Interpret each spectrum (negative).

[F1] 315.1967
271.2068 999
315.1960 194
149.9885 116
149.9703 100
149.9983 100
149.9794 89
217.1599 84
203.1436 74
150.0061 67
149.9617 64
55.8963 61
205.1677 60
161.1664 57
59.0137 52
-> [M-H]- of C20H28O3; best candidate, uncertain: 15-deoxy-PGJ2, CCCCCC=CC=C1C(=O)C=CC1CC=CCCCC(=O)O. Estimated probability 0.51. Retention time: 9.4 min. CE 35.
Candidates for C20H28O3 [M-H]-, with the chance of each: 15-deoxy-PGJ2, CCCCCC=CC=C1C(=O)C=CC1CC=CCCCC(=O)O: 0.51; CCC=CCC1C(=O)C=CC1CC=CCC=CCCCC(=O)O: 0.10; 15-deoxy-Delta(12,14)-prostaglandin A2, CCCCCC=CC=C1C=CC(=O)C1CC=CCCCC(=O)O: 0.04; not listed: 0.35
Fragment ions: 59.0137 C2H3O2-; 203.1436 C14H19O-; 217.1599 C15H21O-; 271.2068 C19H27O-; 315.1960 C20H27O3- precursor

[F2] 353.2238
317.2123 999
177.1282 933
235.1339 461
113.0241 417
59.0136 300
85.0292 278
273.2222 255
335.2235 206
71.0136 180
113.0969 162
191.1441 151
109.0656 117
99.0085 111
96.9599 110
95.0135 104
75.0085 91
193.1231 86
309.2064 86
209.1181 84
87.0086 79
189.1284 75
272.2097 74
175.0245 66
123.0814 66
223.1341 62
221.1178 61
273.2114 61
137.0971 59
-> Not annotated. The spectrum may be mixed. Retention time: 9.4 min. CE 35.

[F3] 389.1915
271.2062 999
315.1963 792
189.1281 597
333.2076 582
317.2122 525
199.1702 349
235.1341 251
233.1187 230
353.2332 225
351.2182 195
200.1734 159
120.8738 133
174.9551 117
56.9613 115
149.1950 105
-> [M+Cl]- of C20H32O5; probably Prostaglandin E2, CCCCCC(O)C=CC1C(O)CC(=O)C1CC=CCCCC(=O)O or a near isomer. Class: Fatty Acyls. The selected precursor is its M+2 isotope peak. Estimated probability 0.74. Retention time: 9.4 min. CE 35.

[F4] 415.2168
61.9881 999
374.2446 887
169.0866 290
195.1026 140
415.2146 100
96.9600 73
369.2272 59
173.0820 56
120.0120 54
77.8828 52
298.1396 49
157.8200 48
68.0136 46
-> Tentative composition C20H32NO8-. The selected precursor is its M+1 isotope peak. Estimated probability 0.88. Retention time: 9.4 min. CE 35.

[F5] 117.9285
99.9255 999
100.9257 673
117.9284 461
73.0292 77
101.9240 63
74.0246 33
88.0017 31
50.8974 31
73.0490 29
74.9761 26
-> Likely inorganic or metal-containing ion. Estimated probability 0.80. Retention time: 9.4 min. CE 35.

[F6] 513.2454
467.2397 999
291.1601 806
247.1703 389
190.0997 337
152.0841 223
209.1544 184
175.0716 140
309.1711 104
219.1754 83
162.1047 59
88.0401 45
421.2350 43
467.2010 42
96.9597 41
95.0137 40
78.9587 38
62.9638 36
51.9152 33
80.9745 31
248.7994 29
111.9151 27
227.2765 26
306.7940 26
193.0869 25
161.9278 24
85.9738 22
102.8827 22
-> Tentative composition C24H37N2O10-. Estimated probability 0.51. Retention time: 9.5 min. CE 35.
Fragment ions: 88.0401 C3H6NO2-; 152.0841 C9H12O2-•; 175.0716 C6H11N2O4-; 190.0997 C12H14O2-•; 209.1544 C13H21O2-; 219.1754 C15H23O-; 247.1703 C16H23O2-; 291.1601 C17H23O4-; 467.2397 C23H35N2O8-

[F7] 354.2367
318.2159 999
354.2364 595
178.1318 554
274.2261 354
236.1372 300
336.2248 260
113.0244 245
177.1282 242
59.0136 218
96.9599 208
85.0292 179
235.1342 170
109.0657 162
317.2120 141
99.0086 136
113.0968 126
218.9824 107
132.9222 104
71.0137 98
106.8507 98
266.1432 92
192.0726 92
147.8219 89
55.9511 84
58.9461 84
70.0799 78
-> Composition C20H33O5-; not identified further. The selected precursor is its M+1 isotope peak. Retention time: 9.5 min. CE 35.

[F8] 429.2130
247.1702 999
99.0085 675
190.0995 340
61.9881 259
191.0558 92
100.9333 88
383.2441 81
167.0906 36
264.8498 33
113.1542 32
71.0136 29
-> Tentative composition C21H33O9-. Estimated probability 0.83. Retention time: 9.5 min. CE 35.
Fragment ions: 99.0085 C4H3O3-; 190.0995 C12H14O2-•; 191.0558 C7H11O6-; 247.1702 C16H23O2-

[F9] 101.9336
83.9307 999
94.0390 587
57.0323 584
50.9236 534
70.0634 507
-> Likely inorganic or metal-containing ion. This scan alone may not settle the call. Estimated probability 0.78. Retention time: 9.5 min. CE 35.

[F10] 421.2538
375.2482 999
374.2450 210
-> Composition C22H34N3O5-; not identified further. The selected precursor is its M+1 isotope peak. Retention time: 9.5 min. CE 35.

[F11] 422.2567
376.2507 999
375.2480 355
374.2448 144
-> Tentative composition C22H34N3O5-. The selected precursor is its M+2 isotope peak. Retention time: 9.5 min. CE 35.

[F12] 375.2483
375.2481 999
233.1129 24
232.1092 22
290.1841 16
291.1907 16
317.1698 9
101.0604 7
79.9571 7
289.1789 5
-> Tentative composition C21H32N3O3-. The selected precursor is its M+1 isotope peak. Retention time: 9.5 min. CE 35.

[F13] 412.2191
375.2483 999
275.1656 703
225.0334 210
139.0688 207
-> Tentative composition C21H33ClN3O3-. The selected precursor is its M+2 isotope peak. Retention time: 9.5 min. CE 35.

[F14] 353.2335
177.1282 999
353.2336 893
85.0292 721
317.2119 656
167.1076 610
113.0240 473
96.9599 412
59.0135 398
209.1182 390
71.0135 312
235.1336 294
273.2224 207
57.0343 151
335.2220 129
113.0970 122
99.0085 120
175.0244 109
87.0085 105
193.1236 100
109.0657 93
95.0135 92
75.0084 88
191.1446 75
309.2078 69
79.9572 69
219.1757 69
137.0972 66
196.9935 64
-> Tentatively the lipid FA 20:3;O3 (C20H34O5, [M-H]-). Estimated probability 0.50. Retention time: 9.5 min. CE 35.
Fragment ions: 57.0343 C3H5O-; 59.0135 C2H3O2-; 71.0135 C3H3O2-; 75.0084 C2H3O3-; 85.0292 C4H5O2-; 87.0085 C3H3O3-; 95.0135 C5H3O2-; 99.0085 C4H3O3-; 109.0657 C7H9O-; 113.0240 C5H5O3-; 113.0970 C7H13O-; 137.0972 C9H13O-; 167.1076 C10H15O2-; 177.1282 C12H17O-; 191.1446 C13H19O-; 193.1236 C12H17O2-; 209.1182 C12H17O3-; 219.1757 C15H23O-; 235.1336 C14H19O3-; 273.2224 C19H29O-; 317.2119 C20H29O3-; 335.2220 C20H31O4-; 353.2336 C20H33O5- precursor

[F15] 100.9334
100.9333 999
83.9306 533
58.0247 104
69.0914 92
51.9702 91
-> Likely inorganic or metal-containing ion. Estimated probability 0.65. Retention time: 9.5 min. CE 35.

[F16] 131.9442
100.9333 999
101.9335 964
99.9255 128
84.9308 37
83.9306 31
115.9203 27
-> Likely inorganic or metal-containing ion. Estimated probability 0.80. Retention time: 9.5 min. CE 35.

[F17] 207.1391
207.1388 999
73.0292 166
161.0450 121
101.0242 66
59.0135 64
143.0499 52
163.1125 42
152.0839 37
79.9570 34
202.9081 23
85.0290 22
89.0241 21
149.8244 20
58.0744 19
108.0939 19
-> Ion C13H19O2-, likely [M-H]- of C13H20O2; structure open. Retention time: 9.5 min. CE 35.

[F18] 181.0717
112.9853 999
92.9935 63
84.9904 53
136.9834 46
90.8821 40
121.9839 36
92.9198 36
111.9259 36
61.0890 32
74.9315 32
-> Tentative composition C6H13O6-. Much of the strong signal is not assigned to this ion. Retention time: 9.5 min. CE 35.

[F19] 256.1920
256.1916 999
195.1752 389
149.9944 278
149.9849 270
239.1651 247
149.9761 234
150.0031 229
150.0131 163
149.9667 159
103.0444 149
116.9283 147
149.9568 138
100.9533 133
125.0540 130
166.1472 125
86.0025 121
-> Composition C14H26NO3-; not identified further. Much of the strong signal is not assigned to this ion. Retention time: 9.5 min. CE 35.

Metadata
Species: Homo sapiens
Mass spectrometer: Thermo Fusion Tribrid Orbitrap
Clinical group: ulcerative colitis
Material: colon biopsy
Treatment: before FMT-AID
Sample metadata: factor: Pre-FMT; chromatography: Reversed phase; ACQUITY UPLC CSH C18 (100 x 1 mm, 1.7 um); sample source: Biopsy
Dataset: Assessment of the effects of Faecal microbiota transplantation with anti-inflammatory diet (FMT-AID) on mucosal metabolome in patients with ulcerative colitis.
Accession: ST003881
